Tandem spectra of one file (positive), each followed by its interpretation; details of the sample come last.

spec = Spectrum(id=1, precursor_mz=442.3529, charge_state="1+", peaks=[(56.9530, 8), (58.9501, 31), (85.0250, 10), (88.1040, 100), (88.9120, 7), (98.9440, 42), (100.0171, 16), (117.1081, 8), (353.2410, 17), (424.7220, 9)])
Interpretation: Tentative composition C25H48NO5+. A better scan would help confirm this. Some main peaks are unassigned, so the spectrum may be mixed. RT = 3201 s

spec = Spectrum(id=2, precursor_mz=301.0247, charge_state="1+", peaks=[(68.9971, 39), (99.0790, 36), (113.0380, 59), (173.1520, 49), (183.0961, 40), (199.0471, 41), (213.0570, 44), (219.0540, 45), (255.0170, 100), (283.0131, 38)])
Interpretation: Precursor loses H2O to 283.0131. RT = 3202 s

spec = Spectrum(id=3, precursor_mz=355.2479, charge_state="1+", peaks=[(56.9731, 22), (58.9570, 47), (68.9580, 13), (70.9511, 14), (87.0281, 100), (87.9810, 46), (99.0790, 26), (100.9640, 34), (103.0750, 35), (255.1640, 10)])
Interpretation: Tentative composition C20H35O5+. RT = 3203 s

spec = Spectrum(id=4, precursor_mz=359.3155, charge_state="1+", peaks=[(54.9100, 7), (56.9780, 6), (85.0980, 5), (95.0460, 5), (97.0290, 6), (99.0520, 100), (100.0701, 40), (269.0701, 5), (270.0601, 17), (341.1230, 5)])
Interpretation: Tentative composition C21H43O4+. A better scan would help confirm this. Some main peaks are unassigned, so the spectrum may be mixed. RT = 3201 s

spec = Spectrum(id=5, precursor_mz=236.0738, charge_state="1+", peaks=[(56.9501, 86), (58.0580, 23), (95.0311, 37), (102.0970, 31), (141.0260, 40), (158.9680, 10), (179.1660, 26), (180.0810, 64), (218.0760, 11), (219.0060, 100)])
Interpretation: Tentative composition C12H14NO2S+. A better scan would help confirm this. Some main peaks are unassigned, so the spectrum may be mixed. RT = 3205 s

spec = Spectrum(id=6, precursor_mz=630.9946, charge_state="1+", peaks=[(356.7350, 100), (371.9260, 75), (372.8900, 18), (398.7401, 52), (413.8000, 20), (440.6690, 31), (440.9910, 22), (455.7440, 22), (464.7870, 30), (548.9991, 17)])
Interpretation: Reads as inorganic or metal-containing ion. RT = 3204 s

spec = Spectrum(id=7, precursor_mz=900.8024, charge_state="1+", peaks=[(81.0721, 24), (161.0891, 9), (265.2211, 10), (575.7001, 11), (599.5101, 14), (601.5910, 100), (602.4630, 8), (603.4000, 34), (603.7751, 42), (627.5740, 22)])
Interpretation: Tentative composition C57H106NO6+. RT = 3201 s

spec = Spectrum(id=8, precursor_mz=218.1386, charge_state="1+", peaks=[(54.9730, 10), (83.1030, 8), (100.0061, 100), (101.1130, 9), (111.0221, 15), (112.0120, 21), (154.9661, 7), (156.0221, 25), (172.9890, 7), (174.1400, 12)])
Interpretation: Tentative composition C10H20NO4+. Some main peaks are unassigned, so the spectrum may be mixed. RT = 3200 s

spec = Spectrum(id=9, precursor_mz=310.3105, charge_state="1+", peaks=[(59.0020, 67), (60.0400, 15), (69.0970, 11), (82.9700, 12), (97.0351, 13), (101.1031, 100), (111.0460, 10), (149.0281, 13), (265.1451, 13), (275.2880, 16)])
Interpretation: Tentative composition C20H40NO+. Some main peaks are unassigned, so the spectrum may be mixed. RT = 3203 s

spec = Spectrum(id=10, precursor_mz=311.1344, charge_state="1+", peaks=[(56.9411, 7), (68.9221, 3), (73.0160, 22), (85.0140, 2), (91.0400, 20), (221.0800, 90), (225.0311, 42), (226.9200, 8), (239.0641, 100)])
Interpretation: Reads as siloxane background ion. A better scan would help confirm this. RT = 3205 s

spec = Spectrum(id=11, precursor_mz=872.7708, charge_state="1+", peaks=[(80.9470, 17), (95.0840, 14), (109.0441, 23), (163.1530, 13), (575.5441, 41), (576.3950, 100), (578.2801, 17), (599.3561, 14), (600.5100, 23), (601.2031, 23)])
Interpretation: Tentative composition C55H102NO6+. Some main peaks are unassigned, so the spectrum may be mixed. RT = 3204 s

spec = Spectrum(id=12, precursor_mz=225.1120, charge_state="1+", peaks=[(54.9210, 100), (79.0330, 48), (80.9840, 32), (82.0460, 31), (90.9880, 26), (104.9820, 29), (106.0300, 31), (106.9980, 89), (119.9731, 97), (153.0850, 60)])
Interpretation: Ion formula C12H17O4+; adduct and structure open. A better scan would help confirm this. Some main peaks are unassigned, so the spectrum may be mixed. RT = 3202 s

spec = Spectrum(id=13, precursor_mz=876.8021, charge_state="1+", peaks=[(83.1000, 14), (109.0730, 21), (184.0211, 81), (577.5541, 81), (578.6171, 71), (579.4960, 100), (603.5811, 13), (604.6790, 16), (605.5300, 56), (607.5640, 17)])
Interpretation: Tentative composition C55H106NO6+. RT = 3201 s

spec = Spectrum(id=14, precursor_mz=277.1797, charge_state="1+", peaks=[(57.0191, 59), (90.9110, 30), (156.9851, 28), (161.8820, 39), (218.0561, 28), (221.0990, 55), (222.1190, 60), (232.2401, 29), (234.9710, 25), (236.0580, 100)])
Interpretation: Not annotated. RT = 3201 s

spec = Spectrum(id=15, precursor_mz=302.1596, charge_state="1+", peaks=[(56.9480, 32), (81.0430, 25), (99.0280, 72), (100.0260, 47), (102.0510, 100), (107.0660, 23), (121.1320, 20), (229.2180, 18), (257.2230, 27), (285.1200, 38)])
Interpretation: Tentative composition C14H24NO6+. A better scan would help confirm this. Some main peaks are unassigned, so the spectrum may be mixed. RT = 3202 s

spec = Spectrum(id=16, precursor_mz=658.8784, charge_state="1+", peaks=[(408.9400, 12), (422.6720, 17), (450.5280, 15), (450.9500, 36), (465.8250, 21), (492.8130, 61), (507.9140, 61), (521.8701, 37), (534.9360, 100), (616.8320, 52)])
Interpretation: Reads as inorganic or metal-containing ion. RT = 3201 s

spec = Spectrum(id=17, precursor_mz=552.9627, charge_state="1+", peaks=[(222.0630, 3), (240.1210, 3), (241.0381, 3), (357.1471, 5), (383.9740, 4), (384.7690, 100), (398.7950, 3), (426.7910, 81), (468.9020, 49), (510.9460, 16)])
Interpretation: Reads as inorganic or metal-containing ion. RT = 3201 s

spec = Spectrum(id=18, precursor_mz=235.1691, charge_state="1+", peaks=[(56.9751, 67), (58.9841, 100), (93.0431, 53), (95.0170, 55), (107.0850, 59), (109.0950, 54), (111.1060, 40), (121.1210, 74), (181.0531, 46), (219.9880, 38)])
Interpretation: Tentative composition C15H23O2+. Some main peaks are unassigned, so the spectrum may be mixed. RT = 3202 s

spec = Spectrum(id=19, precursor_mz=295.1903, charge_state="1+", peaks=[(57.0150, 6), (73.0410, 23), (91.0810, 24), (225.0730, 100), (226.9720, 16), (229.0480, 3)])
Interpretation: Tentative composition C17H27O4+. Another ion of the same compound would help confirm this. Some main peaks are unassigned, so the spectrum may be mixed. RT = 3201 s

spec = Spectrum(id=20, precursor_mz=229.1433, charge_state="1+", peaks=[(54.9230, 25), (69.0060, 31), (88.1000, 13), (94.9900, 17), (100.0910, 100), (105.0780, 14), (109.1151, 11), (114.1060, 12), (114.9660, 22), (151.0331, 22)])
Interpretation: Tentative composition C12H21O4+. Another ion of the same compound would help confirm this. Some main peaks are unassigned, so the spectrum may be mixed. RT = 3205 s

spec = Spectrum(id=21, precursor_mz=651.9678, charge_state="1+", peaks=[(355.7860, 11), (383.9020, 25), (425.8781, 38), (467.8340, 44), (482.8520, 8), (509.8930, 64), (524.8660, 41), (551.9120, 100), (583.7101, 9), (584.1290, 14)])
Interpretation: Reads as inorganic or metal-containing ion. RT = 3203 s

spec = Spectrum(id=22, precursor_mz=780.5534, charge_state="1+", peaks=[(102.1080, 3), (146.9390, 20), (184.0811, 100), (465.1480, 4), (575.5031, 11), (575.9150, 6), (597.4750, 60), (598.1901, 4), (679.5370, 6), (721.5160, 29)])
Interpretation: Tentative composition C42H80NNaO8P+. Another ion of the same compound would help confirm this. RT = 3201 s

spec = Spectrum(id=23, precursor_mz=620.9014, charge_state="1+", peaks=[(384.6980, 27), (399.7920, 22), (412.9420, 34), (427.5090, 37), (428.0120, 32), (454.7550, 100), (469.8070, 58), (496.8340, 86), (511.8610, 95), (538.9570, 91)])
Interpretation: Reads as inorganic or metal-containing ion. RT = 3201 s

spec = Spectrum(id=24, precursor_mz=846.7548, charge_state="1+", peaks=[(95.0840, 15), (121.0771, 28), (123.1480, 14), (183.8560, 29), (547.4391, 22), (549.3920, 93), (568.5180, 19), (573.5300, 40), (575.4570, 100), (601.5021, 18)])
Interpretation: Tentative composition C53H100NO6+. RT = 3203 s

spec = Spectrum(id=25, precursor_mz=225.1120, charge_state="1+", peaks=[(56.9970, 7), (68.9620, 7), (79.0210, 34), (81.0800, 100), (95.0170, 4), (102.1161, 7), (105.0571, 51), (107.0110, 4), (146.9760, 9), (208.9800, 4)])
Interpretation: Ion formula C12H17O4+; adduct and structure open. A better scan would help confirm this. RT = 3201 s

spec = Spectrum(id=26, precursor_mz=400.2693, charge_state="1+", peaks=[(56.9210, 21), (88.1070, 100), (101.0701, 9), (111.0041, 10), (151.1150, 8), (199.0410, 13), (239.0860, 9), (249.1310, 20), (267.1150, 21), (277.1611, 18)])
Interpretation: Tentative composition C21H38NO6+. A better scan would help confirm this. Some main peaks are unassigned, so the spectrum may be mixed. RT = 3200 s

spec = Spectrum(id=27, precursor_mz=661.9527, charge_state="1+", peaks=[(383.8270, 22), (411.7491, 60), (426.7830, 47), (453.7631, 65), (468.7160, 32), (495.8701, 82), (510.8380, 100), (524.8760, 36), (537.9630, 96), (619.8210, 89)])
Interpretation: Reads as inorganic or metal-containing ion. RT = 3201 s

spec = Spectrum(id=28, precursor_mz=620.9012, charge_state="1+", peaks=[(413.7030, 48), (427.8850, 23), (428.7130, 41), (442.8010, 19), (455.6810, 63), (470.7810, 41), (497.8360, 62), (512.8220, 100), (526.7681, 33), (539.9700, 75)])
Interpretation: Reads as inorganic or metal-containing ion. RT = 3202 s

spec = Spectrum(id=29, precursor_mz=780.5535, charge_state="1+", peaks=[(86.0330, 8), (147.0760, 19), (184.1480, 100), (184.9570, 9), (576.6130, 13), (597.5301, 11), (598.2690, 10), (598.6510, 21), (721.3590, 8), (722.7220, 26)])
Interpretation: Tentative composition C42H80NNaO8P+. Another ion of the same compound would help confirm this. Some main peaks are unassigned, so the spectrum may be mixed. RT = 3202 s

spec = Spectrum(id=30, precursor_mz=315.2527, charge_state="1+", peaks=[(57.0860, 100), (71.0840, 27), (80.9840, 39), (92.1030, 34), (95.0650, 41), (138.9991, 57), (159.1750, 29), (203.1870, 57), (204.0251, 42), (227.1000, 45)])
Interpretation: Tentative composition C18H35O4+. A better scan would help confirm this. Some main peaks are unassigned, so the spectrum may be mixed. RT = 3200 s

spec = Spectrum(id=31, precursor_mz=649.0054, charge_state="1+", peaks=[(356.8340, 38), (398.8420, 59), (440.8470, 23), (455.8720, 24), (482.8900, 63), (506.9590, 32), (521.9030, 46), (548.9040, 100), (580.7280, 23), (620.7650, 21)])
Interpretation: Reads as inorganic or metal-containing ion. RT = 3201 s

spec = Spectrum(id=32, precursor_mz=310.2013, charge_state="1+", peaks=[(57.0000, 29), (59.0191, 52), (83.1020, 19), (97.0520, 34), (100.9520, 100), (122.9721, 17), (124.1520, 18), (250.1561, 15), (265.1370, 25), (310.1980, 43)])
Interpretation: Tentative composition C17H28NO4+. Some main peaks are unassigned, so the spectrum may be mixed. RT = 3204 s

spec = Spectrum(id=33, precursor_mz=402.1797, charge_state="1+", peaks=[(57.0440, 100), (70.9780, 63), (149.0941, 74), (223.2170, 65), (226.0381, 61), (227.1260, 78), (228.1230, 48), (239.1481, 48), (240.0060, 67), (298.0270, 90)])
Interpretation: Not annotated. RT = 3200 s

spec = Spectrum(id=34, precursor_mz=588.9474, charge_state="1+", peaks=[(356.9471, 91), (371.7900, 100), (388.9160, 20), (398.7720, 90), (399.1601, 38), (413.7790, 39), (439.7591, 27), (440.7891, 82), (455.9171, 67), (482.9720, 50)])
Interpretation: Reads as inorganic or metal-containing ion. RT = 3205 s

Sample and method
Sample origin: Homo sapiens
Mass spectrometer: Orbitrap Eclipse
Study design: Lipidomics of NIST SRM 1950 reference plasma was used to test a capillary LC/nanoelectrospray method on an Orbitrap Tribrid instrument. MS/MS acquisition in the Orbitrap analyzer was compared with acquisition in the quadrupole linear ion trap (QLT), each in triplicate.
Method: MS/MS in quadrupole linear ion trap
Material: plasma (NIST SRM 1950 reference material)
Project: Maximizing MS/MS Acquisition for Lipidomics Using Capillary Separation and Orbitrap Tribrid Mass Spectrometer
Keywords: lipidomics, nanoLC, tribrid instrument
Repository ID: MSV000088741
